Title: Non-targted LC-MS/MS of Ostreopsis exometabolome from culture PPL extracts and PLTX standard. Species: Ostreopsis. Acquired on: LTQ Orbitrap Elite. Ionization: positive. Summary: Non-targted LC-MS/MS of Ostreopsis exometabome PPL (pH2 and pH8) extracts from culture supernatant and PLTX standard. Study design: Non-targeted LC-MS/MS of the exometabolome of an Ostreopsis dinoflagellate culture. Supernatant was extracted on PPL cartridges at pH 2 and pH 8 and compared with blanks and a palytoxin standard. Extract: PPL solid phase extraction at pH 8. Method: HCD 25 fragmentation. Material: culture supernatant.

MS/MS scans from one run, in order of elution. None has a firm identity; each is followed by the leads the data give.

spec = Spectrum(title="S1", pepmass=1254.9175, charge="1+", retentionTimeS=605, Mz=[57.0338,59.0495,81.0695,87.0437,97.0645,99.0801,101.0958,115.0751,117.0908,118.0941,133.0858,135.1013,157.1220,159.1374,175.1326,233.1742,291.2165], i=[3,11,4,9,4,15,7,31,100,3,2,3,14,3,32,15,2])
[M+NH4]+ of C63H128O22, probably CC(O)COC(C)COC(C)COC(C)COC(C)COC(C)COC(C)COC(C)COC(C)COC(C)COC(C)COC(C)COC(C)COC(C)COC(C)COC(C)COC(C)COC(C)COC(C)COC(C)COC(C)CO.
Possible structures for C63H128O22 [M+NH4]+ (probability): CC(O)COC(C)COC(C)COC(C)COC(C)COC(C)COC(C)COC(C)COC(C)COC(C)COC(C)COC(C)COC(C)COC(C)COC(C)COC(C)COC(C)COC(C)COC(C)COC(C)COC(C)CO: 76%; something else: 24%
Peak formulas, by exact mass: 59.0495 = C3H7O+; 87.0437 = C4H7O2+; 97.0645 = C6H9O+; 99.0801 = C6H11O+; 101.0958 = C6H13O+; 115.0751 = C6H11O2+; 117.0908 = C6H13O2+; 157.1220 = C9H17O2+; 175.1326 = C9H19O3+; 233.1742 = C12H25O4+

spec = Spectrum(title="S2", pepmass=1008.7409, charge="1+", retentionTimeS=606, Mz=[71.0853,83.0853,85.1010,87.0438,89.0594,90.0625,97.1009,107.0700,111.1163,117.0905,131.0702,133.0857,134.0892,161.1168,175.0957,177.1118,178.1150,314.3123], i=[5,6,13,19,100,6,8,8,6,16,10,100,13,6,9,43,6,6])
[M+NH4]+ of C50H102O18; a weak lead is CCCCCCCCCCCCCCCCOCCOCCOCCOCCOCCOCCOCCOCCOCCOCCOCCOCCOCCOCCOCCOCCOCCO or something close to it.
Possible structures for C50H102O18 [M+NH4]+ (probability): CCCCCCCCCCCCCCCCOCCOCCOCCOCCOCCOCCOCCOCCOCCOCCOCCOCCOCCOCCOCCOCCOCCO: 54%; something else: 46%
Peak formulas, by exact mass: 71.0853 = C5H11+; 83.0853 = C6H11+; 85.1010 = C6H13+; 87.0438 = C4H7O2+; 89.0594 = C4H9O2+; 97.1009 = C7H13+; 107.0700 = C4H11O3+; 111.1163 = C8H15+; 117.0905 = C6H13O2+; 131.0702 = C6H11O3+; 161.1168 = C8H17O3+; 175.0957 = C8H15O4+; 177.1118 = C8H17O4+

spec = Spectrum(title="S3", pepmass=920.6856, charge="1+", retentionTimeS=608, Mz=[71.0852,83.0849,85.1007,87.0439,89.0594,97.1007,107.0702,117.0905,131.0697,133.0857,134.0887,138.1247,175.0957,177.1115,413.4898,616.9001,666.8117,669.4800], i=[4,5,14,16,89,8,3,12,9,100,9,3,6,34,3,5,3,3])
[M+NH4]+ of C46H94O16; a weak lead is CCCCCCCCCCCCCCCCOCCOCCOCCOCCOCCOCCOCCOCCOCCOCCOCCOCCOCCOCCOCCO or something close to it. Class: Organooxygen compounds.
Possible structures for C46H94O16 [M+NH4]+ (probability): CCCCCCCCCCCCCCCCOCCOCCOCCOCCOCCOCCOCCOCCOCCOCCOCCOCCOCCOCCOCCO: 37%; something else: 63%
Peak formulas, by exact mass: 71.0852 = C5H11+; 83.0849 = C6H11+; 85.1007 = C6H13+; 87.0439 = C4H7O2+; 89.0594 = C4H9O2+; 97.1007 = C7H13+; 117.0905 = C6H13O2+; 131.0697 = C6H11O3+; 175.0957 = C8H15O4+; 177.1115 = C8H17O4+

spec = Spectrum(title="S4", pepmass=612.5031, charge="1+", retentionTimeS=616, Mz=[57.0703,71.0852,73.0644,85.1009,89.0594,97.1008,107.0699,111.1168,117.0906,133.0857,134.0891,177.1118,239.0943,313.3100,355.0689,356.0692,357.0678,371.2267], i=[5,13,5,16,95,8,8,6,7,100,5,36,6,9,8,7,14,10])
[M+NH4]+ of C32H66O9; a weak lead is CCCCCCCCCCCCCCCCOCCOCCOCCOCCOCCOCCOCCOCCO or something close to it. Class: Organooxygen compounds.
Possible structures for C32H66O9 [M+NH4]+ (probability): CCCCCCCCCCCCCCCCOCCOCCOCCOCCOCCOCCOCCOCCO: 52%; something else: 48%
Peak formulas, by exact mass: 57.0703 = C4H9+; 71.0852 = C5H11+; 73.0644 = C4H9O+; 85.1009 = C6H13+; 97.1008 = C7H13+; 107.0699 = C4H11O3+; 111.1168 = C8H15+; 117.0906 = C6H13O2+; 313.3100 = C20H41O2+; 371.2267 = C16H35O9+

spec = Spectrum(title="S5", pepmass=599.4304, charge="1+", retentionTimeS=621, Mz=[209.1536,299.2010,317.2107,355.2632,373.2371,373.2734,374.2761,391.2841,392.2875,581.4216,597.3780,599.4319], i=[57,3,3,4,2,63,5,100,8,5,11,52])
Ion formula probably C37H59O6+.
Peak formulas, by exact mass: 209.1536 = C13H21O2+; 355.2632 = C24H35O2+; 373.2734 = C24H37O3+; 391.2841 = C24H39O4+; 581.4216 = C37H57O5+; 599.4319 = precursor

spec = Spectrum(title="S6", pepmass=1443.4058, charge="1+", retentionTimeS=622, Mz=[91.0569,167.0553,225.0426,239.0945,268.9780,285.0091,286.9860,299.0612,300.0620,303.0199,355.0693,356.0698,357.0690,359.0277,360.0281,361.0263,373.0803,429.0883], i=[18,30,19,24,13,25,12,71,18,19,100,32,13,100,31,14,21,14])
Reads as siloxane background ion.

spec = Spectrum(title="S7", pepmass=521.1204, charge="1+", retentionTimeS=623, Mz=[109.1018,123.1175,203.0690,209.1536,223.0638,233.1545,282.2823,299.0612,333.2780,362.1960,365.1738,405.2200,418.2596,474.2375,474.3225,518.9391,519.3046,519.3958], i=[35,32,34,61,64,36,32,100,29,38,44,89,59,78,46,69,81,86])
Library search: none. No formula scored well. Small ions: 109.1018 C8H13+.

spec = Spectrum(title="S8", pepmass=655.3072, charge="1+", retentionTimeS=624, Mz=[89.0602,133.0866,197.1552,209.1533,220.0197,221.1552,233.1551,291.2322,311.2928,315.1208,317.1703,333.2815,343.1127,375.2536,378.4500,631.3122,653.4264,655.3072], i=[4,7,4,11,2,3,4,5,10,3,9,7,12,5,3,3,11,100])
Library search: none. No formula scored well. Small ions: 89.0602 C4H9O2+.

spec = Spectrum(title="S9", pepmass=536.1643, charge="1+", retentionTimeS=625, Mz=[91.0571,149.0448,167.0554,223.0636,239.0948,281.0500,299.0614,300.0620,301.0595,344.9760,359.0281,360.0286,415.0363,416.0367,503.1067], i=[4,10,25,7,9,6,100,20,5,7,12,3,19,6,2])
Reads as siloxane background ion.

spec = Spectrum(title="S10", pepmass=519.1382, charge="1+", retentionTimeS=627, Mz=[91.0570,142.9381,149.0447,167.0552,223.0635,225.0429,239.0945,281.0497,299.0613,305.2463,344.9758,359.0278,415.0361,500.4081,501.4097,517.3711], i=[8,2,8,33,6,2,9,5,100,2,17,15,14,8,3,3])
Reads as siloxane background ion.

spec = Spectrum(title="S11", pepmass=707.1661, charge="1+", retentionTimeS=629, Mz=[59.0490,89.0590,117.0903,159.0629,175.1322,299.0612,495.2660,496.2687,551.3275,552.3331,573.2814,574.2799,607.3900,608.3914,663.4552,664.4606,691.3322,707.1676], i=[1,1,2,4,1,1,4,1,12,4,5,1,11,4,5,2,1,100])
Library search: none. No formula scored well. Small ions: 89.0590 C4H9O2+, 59.0490 C3H7O+.

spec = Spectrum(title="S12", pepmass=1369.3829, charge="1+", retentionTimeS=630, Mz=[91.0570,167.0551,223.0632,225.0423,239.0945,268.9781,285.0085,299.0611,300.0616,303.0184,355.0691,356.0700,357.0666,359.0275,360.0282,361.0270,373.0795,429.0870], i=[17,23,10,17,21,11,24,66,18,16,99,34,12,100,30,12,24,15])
Reads as siloxane background ion.

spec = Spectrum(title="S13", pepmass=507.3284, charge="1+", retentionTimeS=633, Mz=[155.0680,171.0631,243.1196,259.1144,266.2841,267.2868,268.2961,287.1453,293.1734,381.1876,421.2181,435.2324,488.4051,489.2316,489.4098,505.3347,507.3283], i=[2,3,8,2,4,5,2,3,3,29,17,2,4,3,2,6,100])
Likely formula C27H48O7 ([M+Na]+, ion C27H48NaO7+).
Possible structures for C27H48O7 [M+Na]+ (probability): CCCCCCC(C)(C)c1ccc(OCCOCCOCCOCCOCCOCCO)cc1: 19%; CCC(C)(CC(C)(C)C)c1ccc(OCCOCCOCCOCCOCCOCCO)cc1 (in silico): 4%; CCCCCC(C)(CC)c1ccc(OCCOCCOCCOCCOCCOCCO)cc1: 3%; CCC(C)(C)CC(C)(C)c1ccc(OCCOCCOCCOCCOCCOCCO)cc1 (in silico): 3%; something else: 71%
Peak formulas, by exact mass: 155.0680 = C6H12NaO3+; 171.0631 = C6H12NaO4+; 243.1196 = C10H20NaO5+; 259.1144 = C10H20NaO6+; 287.1453 = C12H24NaO6+; 293.1734 = C17H25O4+; 381.1876 = C18H30NaO7+; 421.2181 = C21H34NaO7+; 435.2324 = C22H36NaO7+; 507.3283 = precursor

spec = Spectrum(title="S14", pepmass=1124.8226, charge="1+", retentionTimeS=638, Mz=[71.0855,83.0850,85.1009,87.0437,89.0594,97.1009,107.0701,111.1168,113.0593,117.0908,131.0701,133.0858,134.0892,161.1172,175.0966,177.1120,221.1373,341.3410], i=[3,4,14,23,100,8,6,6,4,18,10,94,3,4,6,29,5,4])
[M+NH4]+ of C56H114O20; a weak lead is CCCCCCCCCCCCCCCCCCOCCOCCOCCOCCOCCOCCOCCOCCOCCOCCOCCOCCOCCOCCOCCOCCOCCOCCOCCO or something close to it.
Possible structures for C56H114O20 [M+NH4]+ (probability): CCCCCCCCCCCCCCCCCCOCCOCCOCCOCCOCCOCCOCCOCCOCCOCCOCCOCCOCCOCCOCCOCCOCCOCCOCCO: 41%; something else: 59%
Peak formulas, by exact mass: 83.0850 = C6H11+; 85.1009 = C6H13+; 87.0437 = C4H7O2+; 89.0594 = C4H9O2+; 97.1009 = C7H13+; 107.0701 = C4H11O3+; 111.1168 = C8H15+; 117.0908 = C6H13O2+; 131.0701 = C6H11O3+; 175.0966 = C8H15O4+; 177.1120 = C8H17O4+; 221.1373 = C10H21O5+; 341.3410 = C22H45O2+

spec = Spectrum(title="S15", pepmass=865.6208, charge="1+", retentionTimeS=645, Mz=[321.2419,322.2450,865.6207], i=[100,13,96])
[M+Na]+ of C44H90O14; a weak lead is CCCCCCCCCCCCCCCCCCOCCOCCOCCOCCOCCOCCOCCOCCOCCOCCOCCOCCOCCO or something close to it. Class: Organooxygen compounds. This ion alone may not settle the call.
Peak formulas, by exact mass: 321.2419 = C20H33O3+; 865.6207 = precursor

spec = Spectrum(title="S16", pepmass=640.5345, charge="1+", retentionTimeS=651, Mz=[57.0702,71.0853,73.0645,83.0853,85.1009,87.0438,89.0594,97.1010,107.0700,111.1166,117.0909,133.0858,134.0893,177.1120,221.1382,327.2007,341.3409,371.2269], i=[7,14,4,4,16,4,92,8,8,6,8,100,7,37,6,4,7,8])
[M+NH4]+ of C34H70O9; a weak lead is CCCCCCCCCCCCCCCCCCOCCOCCOCCOCCOCCOCCOCCOCCO or something close to it. Class: Organooxygen compounds.
Possible structures for C34H70O9 [M+NH4]+ (probability): CCCCCCCCCCCCCCCCCCOCCOCCOCCOCCOCCOCCOCCOCCO: 62%; something else: 38%
Peak formulas, by exact mass: 57.0702 = C4H9+; 71.0853 = C5H11+; 73.0645 = C4H9O+; 83.0853 = C6H11+; 85.1009 = C6H13+; 87.0438 = C4H7O2+; 97.1010 = C7H13+; 107.0700 = C4H11O3+; 111.1166 = C8H15+; 117.0909 = C6H13O2+; 327.2007 = C14H31O8+; 341.3409 = C22H45O2+; 371.2269 = C16H35O9+

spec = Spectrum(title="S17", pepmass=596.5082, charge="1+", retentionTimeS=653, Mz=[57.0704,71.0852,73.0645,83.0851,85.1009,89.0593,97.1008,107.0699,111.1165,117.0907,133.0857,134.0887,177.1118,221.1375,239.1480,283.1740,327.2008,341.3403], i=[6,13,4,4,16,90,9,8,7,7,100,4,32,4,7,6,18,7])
[M+NH4]+ of C32H66O8; a weak lead is CCCCCCCCCCCCCCCCCCOCCOCCOCCOCCOCCOCCOCCO or something close to it. Class: Organooxygen compounds.
Possible structures for C32H66O8 [M+NH4]+ (probability): CCCCCCCCCCCCCCCCCCOCCOCCOCCOCCOCCOCCOCCO: 50%; something else: 50%
Peak formulas, by exact mass: 57.0704 = C4H9+; 71.0852 = C5H11+; 73.0645 = C4H9O+; 83.0851 = C6H11+; 85.1009 = C6H13+; 97.1008 = C7H13+; 107.0699 = C4H11O3+; 111.1165 = C8H15+; 117.0907 = C6H13O2+; 239.1480 = C10H23O6+; 283.1740 = C12H27O7+; 327.2008 = C14H31O8+

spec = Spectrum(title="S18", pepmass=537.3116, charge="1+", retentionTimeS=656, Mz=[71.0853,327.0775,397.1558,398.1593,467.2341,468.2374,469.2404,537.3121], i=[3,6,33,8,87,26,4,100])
[M+H]+ of C33H45O4P; a weak lead is tris[4-(2-methylbutan-2-yl)phenyl] phosphate, CCC(C)(C)c1ccc(OP(=O)(Oc2ccc(C(C)(C)CC)cc2)Oc2ccc(C(C)(C)CC)cc2)cc1 or something close to it.
Possible structures for C33H45O4P [M+H]+ (probability): tris[4-(2-methylbutan-2-yl)phenyl] phosphate, CCC(C)(C)c1ccc(OP(=O)(Oc2ccc(C(C)(C)CC)cc2)Oc2ccc(C(C)(C)CC)cc2)cc1: 42%; tris[2-(2-methylbutan-2-yl)phenyl] phosphate, CCC(C)(C)c1ccccc1OP(=O)(Oc1ccccc1C(C)(C)CC)Oc1ccccc1C(C)(C)CC: 10%; something else: 48%
Peak formulas, by exact mass: 327.0775 = C18H16O4P+; 397.1558 = C23H26O4P+; 467.2341 = C28H36O4P+; 537.3121 = precursor

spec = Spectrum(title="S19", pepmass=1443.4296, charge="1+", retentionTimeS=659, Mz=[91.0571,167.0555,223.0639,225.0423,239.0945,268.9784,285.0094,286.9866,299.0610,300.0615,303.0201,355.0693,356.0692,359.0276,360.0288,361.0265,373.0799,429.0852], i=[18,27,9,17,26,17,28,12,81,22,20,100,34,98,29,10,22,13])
Reads as siloxane background ion.

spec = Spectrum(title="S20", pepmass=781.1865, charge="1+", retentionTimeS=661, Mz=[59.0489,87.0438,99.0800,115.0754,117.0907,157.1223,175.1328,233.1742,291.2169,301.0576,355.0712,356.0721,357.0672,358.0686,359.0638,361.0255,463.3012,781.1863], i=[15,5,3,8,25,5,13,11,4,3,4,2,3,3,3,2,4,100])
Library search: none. No formula scored well. Small ions: 157.1223 C9H17O2+, 117.0907 C6H13O2+, 115.0754 C6H11O2+, 87.0438 C4H7O2+, 59.0489 C3H7O+.

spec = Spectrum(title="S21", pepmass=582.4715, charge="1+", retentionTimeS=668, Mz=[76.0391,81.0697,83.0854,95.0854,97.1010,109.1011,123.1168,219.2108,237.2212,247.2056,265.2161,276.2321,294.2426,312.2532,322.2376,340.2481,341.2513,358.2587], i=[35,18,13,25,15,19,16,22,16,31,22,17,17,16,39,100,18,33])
Ion formula probably C34H64NO6+.
Peak formulas, by exact mass: 76.0391 = C2H6NO2+; 81.0697 = C6H9+; 83.0854 = C6H11+; 95.0854 = C7H11+; 97.1010 = C7H13+; 109.1011 = C8H13+; 123.1168 = C9H15+; 219.2108 = C16H27+; 237.2212 = C16H29O+; 247.2056 = C17H27O+; 265.2161 = C17H29O2+; 276.2321 = C18H30NO+; 294.2426 = C18H32NO2+; 312.2532 = C18H34NO3+; 322.2376 = C19H32NO3+; 340.2481 = C19H34NO4+; 358.2587 = C19H36NO5+

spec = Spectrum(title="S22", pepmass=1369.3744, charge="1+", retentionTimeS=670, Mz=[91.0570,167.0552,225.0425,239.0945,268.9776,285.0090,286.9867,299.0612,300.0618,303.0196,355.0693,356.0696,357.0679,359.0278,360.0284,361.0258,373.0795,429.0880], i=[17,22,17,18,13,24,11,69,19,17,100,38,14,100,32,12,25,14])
Reads as siloxane background ion.

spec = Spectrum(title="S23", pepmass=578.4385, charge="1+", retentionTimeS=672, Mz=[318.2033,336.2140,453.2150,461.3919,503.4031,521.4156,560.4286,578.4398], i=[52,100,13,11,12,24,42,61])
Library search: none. No formula scored well. Losses from the precursor: H2O to 560.4286.

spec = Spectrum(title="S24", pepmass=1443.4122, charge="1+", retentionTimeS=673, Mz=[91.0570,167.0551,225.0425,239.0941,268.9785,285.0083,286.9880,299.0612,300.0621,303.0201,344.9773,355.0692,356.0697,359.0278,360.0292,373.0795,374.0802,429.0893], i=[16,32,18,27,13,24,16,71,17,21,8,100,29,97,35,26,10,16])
Reads as siloxane background ion.

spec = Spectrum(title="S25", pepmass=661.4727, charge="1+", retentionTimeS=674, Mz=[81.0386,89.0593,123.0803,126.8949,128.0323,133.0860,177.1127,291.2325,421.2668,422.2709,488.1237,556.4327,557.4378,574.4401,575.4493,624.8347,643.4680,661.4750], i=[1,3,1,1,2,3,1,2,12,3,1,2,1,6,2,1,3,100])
Ion formula probably C36H66N2NaO7+. This scan alone may not settle the call.
Possible structures for C36H66N2O7 [M+Na]+ (probability): CC(C)CCCCCCCC=CCCC(=O)OC(CCCCCCCCCCC(C)C)CC(=O)NCC(=O)NC(CO)C(=O)O: 27%; CCCCCC=CCCCCCCCC(=O)OC(CCCCCCCC)CCCCCCC(=O)NCC(=O)NC(CO)C(=O)O: 6%; CCCCC=CCCCCCCCC(=O)OC(CCCCCCCC)CCCCCCCC(=O)NCC(=O)NC(CO)C(=O)O: 3%; something else: 64%
Peak formulas, by exact mass: 123.0803 = C8H11O+; 128.0323 = C3H7NNaO3+; 291.2325 = C19H31O2+; 421.2668 = C21H38N2NaO5+; 661.4750 = precursor
